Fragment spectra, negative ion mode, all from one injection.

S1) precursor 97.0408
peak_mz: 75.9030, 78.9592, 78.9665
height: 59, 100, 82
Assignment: Best ion formula, uncertain: C4H5N2O-. Some main peaks are unassigned, so the spectrum may be mixed. It comes off at 19.3 min. CE 77.

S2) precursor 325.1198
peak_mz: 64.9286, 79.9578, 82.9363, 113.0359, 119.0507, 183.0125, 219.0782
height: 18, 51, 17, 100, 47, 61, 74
ion: -, -, -, C4H5N2O2-, C8H7O-, -, C11H11N2O3-
Assignment: Best ion formula, uncertain: C18H17N2O4-. A better scan would help confirm this. It comes off at 1.6 min. CE 77.
Chance of each structure for C18H18N2O4 [M-H]-: O=C1NC(Cc2ccc(O)cc2)C(=O)NC1Cc1ccc(O)cc1, p=28%; other, p=72%

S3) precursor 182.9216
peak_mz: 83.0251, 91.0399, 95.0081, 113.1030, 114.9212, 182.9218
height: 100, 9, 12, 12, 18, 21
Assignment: No annotation. The spectrum may be mixed. It comes off at 8.5 min. CE 77.

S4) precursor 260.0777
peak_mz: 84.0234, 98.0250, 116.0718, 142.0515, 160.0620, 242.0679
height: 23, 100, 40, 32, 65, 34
ion: -, C4H4NO2-, C5H10NO2-, C6H8NO3-, C6H10NO4-, C10H12NO6- loss of H2O
Assignment: Tentatively 2-(3-carboxypropanoylamino)hexanedioic acid, O=C(O)CCCC(NC(=O)CCC(=O)O)C(=O)O (C10H15NO7, [M-H]-). Class: Carboxylic acids and derivatives. It comes off at 14.4 min. CE 77.
Chance of each structure for C10H15NO7 [M-H]-: 2-(3-carboxypropanoylamino)hexanedioic acid, O=C(O)CCCC(NC(=O)CCC(=O)O)C(=O)O, p=63%; other, p=37%

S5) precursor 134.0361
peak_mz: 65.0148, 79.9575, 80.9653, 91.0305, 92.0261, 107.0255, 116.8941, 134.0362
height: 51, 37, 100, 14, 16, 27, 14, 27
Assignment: Likely formula C6H5N3O ([M-H]-, ion C6H4N3O-). The spectrum may be mixed. It comes off at 19.4 min. CE 77.

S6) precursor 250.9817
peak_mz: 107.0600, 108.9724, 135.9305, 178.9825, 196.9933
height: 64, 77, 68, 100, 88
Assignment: Reads as inorganic or metal-containing ion. It comes off at 7.5 min. CE 77.

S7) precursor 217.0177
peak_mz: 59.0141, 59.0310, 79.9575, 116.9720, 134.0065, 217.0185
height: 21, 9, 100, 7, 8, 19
ion: C2H3O2-, -, -, -, -, C8H9O5S- (precursor)
Assignment: Likely formula C8H10O5S ([M-H]-, ion C8H9O5S-). It comes off at 4.4 min. CE 77.
Chance of each structure for C8H10O5S [M-H]-: O=S(=O)(O)c1cccc(C(O)CO)c1 (in silico), p=7%; Tyrosol 4-sulfate, O=S(=O)(O)Oc1ccc(CCO)cc1, p=3%; other, p=90%

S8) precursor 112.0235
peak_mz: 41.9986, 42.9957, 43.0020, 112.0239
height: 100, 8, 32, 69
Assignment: The ion is C4H3N2O2-. The selected precursor is its M+1 isotope peak. It comes off at 1.3 min. CE 77.

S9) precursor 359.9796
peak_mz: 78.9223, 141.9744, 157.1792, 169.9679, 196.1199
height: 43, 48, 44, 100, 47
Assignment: Reads as inorganic or metal-containing ion. It comes off at 12.4 min. CE 77.

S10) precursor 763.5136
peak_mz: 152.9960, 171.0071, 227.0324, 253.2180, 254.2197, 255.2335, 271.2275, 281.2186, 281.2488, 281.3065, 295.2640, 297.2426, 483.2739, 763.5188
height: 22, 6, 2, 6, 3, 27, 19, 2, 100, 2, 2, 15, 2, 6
ion: C3H6O5P-, C3H8O6P-, -, C16H29O2-, -, C16H31O2-, C16H31O3-, -, C18H33O2-, -, -, -, -, C40H76O11P- (precursor)
Assignment: Best ion formula, uncertain: C40H76O11P-. It comes off at 0.9 min. CE 77.

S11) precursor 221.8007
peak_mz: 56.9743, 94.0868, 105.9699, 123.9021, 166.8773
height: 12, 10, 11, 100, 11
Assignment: Reads as inorganic or metal-containing ion. It comes off at 8.8 min. CE 77.

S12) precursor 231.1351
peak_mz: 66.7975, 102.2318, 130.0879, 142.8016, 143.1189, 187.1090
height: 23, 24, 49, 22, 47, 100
ion: -, -, C6H12NO2-, -, C7H15N2O- loss of C3H4O3, C8H15N2O3- loss of C2H4O
Assignment: Likely formula C10H20N2O4 ([M-H]-, ion C10H19N2O4-). Class: Carboxylic acids and derivatives. It comes off at 5.0 min. CE 77.
Chance of each structure for C10H20N2O4 [M-H]-: Threonylleucine, CC(C)CC(NC(=O)C(N)C(C)O)C(=O)O, p=30%; Thr-Ile, CCC(C)C(NC(=O)C(N)C(C)O)C(=O)O, p=20%; other, p=50%

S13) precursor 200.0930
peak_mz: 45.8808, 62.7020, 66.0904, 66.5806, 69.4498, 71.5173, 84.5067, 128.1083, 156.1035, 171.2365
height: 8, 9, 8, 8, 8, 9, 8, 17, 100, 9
ion: -, -, -, -, -, -, -, C7H14NO- loss of C2O3, C8H14NO2- loss of CO2, -
Assignment: Likely formula C9H15NO4 ([M-H]-, ion C9H14NO4-). It comes off at 1.6 min. CE 77.
Chance of each structure for C9H15NO4 [M-H]-: 4-methyl-2-(2-oxopropanoylamino)pentanoic acid, CC(=O)C(=O)NC(CC(C)C)C(=O)O, p=10%; other, p=90%

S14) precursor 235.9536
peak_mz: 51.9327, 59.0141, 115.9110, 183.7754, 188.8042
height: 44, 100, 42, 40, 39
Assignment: Reads as inorganic or metal-containing ion. It comes off at 16.3 min. CE 77.

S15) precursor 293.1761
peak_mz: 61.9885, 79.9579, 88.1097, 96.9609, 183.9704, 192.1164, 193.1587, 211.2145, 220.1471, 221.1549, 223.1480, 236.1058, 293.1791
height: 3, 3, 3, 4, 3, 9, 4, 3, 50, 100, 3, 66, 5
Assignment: Tentative formulas, best first: C17H25O4- (score 0.92, explains 59%). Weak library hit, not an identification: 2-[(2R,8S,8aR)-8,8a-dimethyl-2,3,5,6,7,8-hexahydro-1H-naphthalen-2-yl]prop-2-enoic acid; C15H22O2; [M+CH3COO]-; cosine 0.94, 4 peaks. It comes off at 5.2 min. CE 77.

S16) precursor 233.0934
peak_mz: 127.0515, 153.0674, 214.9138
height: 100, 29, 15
ion: C5H7N2O2-, C7H9N2O2- loss of C5H4O, -
Assignment: Best ion formula, uncertain: C12H13N2O3-. It comes off at 1.6 min. CE 77.
Chance of each structure for C12H14N2O3 [M-H]-: cyclo(L-Tyr-Ala), CC1NC(=O)C(Cc2ccc(O)cc2)NC1=O, p=48%; other, p=52%

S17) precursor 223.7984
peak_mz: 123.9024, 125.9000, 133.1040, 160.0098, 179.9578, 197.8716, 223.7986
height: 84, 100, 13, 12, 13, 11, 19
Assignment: Reads as inorganic or metal-containing ion. It comes off at 10.3 min. CE 77.

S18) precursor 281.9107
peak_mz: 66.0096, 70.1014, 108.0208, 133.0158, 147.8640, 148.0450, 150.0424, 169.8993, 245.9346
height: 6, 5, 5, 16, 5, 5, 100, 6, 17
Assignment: Unassigned. The spectrum may be mixed. It comes off at 6.3 min. CE 77.

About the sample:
Species: Escherichia coli
Acquired on: Thermo Orbitrap Exploris 240
Sample: dose: 4x MIC; strain: clinical isolate; time: 0 h; material: bacterial cell pellet
Title: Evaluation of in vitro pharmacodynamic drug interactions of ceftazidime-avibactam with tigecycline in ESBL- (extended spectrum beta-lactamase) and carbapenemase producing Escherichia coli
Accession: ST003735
